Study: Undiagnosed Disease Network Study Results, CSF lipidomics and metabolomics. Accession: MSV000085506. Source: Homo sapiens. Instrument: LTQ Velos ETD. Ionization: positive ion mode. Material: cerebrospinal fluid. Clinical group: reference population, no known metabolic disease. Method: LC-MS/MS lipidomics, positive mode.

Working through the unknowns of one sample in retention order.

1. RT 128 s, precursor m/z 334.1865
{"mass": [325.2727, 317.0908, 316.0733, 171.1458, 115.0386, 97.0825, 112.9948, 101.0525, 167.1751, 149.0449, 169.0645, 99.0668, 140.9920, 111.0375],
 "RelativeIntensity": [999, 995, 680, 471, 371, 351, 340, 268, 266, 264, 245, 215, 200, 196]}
Composition C15H28NO7+; not identified further. This scan alone may not settle the call. Some main peaks are unassigned, so the spectrum may be mixed.

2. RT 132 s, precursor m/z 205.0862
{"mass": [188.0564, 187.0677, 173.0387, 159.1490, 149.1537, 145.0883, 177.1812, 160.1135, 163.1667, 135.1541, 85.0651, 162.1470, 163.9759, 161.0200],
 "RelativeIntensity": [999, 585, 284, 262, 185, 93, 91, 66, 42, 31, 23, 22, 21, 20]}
Tentative composition C12H13O3+. This scan alone may not settle the call. Some main peaks are unassigned, so the spectrum may be mixed.

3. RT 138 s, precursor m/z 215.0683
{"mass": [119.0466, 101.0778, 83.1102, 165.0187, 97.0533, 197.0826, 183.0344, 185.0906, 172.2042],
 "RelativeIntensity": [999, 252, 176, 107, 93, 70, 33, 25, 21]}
C11H12NaO3+; most likely C11H12O3 as [M+Na]+. No structure assigned.
Peak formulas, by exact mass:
- 119.0466: C6H8NaO+

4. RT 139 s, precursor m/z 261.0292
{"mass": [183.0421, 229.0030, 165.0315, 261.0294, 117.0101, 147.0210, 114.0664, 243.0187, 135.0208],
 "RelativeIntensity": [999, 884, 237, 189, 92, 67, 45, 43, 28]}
Reads as metal adduct ion.

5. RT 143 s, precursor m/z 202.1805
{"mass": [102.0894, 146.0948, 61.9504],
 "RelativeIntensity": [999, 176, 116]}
Composition C11H24NO2+; not identified further. Some main peaks are unassigned, so the spectrum may be mixed.

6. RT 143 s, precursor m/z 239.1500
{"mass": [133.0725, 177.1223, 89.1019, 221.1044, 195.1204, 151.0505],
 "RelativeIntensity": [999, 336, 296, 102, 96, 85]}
Composition C10H23O6+; not identified further. This scan alone may not settle the call. Some main peaks are unassigned, so the spectrum may be mixed.

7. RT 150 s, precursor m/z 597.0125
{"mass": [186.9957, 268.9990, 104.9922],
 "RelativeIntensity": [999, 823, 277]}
Probably not a sample metabolite as such: salt cluster ion, C14H21O14Na8+.

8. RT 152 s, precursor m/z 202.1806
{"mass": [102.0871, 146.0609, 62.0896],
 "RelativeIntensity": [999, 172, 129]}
Composition C11H24NO2+; not identified further. Some main peaks are unassigned, so the spectrum may be mixed.

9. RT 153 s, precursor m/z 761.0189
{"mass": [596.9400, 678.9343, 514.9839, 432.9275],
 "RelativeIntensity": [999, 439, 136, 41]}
Probably not a sample metabolite as such: salt cluster ion, C18H27O18Na10+. This scan alone may not settle the call.

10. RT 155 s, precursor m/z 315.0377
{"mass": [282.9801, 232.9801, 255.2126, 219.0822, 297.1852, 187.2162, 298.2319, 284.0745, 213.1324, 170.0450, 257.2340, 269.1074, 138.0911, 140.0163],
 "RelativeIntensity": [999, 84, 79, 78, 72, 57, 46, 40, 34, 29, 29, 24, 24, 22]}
Tentative composition C7H18NaO8P2+. This scan alone may not settle the call.

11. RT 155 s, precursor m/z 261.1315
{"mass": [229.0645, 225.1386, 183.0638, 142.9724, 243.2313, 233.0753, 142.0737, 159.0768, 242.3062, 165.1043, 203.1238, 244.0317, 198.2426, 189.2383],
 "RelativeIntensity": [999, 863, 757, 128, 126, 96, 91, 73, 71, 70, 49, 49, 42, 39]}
Composition C10H22NaO6+; not identified further. This ion alone may not settle the call.

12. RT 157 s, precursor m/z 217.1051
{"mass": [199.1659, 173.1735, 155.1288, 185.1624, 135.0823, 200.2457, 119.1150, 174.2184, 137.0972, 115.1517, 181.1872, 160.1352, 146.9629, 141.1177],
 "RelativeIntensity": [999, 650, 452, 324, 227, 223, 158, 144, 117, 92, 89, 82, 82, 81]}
No formula scored well. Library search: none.

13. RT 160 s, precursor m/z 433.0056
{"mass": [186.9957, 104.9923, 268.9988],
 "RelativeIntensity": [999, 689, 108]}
Probably not a sample metabolite as such: salt cluster ion, C10H15O10Na6+.

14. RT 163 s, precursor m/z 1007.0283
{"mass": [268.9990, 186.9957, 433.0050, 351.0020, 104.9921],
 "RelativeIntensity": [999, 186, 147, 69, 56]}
Probably not a sample metabolite as such: salt cluster ion, C24H36O24Na13+.

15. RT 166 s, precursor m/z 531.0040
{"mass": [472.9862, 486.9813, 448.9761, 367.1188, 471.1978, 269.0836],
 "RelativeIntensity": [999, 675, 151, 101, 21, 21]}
Reads as inorganic or metal-containing ion. This scan alone may not settle the call.

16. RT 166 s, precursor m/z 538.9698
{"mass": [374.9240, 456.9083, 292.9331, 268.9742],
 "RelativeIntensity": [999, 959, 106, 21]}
Reads as inorganic or metal-containing ion.

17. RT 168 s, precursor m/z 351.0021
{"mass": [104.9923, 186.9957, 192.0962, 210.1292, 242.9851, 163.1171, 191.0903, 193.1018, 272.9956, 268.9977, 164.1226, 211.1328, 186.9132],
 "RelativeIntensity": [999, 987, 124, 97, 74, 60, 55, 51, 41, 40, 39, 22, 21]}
Probably not a sample metabolite as such: salt cluster ion, C8H12O8Na5+.

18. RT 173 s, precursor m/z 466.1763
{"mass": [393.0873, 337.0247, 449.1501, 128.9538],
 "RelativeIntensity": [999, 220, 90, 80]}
Formula candidates: C28H24N3O4+ (77% of fragment height). Assuming C28H24N3O4+: fragment formulas: 449.1501 C28H21N2O4+, 393.0873 C24H13N2O4+. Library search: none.

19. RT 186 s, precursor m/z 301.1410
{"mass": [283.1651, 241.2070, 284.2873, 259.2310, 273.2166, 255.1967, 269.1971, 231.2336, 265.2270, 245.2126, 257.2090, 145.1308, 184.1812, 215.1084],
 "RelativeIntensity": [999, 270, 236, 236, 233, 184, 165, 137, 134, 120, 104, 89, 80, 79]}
Composition C16H22NaO4+; not identified further. This ion alone may not settle the call.

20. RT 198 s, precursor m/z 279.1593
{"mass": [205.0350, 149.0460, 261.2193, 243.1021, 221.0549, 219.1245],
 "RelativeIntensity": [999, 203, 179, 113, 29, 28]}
Composition C16H23O4+; not identified further. This scan alone may not settle the call. Some main peaks are unassigned, so the spectrum may be mixed.

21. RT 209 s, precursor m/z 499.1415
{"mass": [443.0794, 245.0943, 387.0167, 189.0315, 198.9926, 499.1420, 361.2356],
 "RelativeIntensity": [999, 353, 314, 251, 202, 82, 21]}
Mass differences fit C4H8 to 443.0794. Formula candidates: C24H28NaO8S+ (96% of fragment height). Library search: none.

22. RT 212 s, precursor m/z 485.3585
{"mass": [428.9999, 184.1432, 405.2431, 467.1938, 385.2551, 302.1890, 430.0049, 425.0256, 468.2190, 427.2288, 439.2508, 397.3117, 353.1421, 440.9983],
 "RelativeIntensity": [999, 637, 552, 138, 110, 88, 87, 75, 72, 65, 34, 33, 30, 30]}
Tentative composition C26H49N2O6+. This scan alone may not settle the call. Some main peaks are unassigned, so the spectrum may be mixed.

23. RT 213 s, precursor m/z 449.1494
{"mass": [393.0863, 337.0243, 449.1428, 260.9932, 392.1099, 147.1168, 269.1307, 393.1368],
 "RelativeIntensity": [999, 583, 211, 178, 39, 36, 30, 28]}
Mass differences fit C4H8 to 393.0863. Formula candidates: C20H25N4O6S+ (87% of fragment height). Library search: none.

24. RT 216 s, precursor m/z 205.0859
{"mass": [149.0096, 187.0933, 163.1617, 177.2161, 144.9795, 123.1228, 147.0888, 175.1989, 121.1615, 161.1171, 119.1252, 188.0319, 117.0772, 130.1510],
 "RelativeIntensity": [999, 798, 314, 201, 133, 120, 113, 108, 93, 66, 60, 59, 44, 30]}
Tentative composition C12H13O3+. This scan alone may not settle the call. Some main peaks are unassigned, so the spectrum may be mixed.

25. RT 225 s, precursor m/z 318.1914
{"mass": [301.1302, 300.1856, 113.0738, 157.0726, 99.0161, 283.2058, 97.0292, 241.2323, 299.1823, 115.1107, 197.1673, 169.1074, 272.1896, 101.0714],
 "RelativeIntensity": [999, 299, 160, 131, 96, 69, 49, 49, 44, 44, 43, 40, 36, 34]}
Tentative composition C15H28NO6+. This scan alone may not settle the call. Some main peaks are unassigned, so the spectrum may be mixed.

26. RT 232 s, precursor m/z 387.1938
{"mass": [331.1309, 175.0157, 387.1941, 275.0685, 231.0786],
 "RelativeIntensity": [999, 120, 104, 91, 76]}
Mass differences fit C4H8 to 331.1309. Formula candidates: C19H32O6P+ (100% of fragment height). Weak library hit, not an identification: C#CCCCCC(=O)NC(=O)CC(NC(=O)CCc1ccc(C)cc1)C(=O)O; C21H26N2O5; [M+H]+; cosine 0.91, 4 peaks.

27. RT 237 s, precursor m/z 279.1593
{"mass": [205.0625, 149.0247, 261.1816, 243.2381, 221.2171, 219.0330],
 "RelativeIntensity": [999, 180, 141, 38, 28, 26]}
Composition C16H23O4+; not identified further. This scan alone may not settle the call. Some main peaks are unassigned, so the spectrum may be mixed.

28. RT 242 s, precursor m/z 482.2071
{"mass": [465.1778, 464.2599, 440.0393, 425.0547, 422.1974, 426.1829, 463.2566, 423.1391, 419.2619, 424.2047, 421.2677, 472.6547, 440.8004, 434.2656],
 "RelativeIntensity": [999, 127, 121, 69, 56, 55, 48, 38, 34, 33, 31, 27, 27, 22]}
Formula candidates: C29H28N3O4+ (38% of fragment height); C25H32F3NO3P+ (41% of fragment height). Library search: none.

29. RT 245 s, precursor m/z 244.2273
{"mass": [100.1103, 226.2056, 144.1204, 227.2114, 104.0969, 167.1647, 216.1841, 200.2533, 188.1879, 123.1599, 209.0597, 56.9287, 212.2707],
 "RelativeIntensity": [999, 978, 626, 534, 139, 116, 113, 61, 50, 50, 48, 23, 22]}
Tentative composition C14H30NO2+. Some main peaks are unassigned, so the spectrum may be mixed.
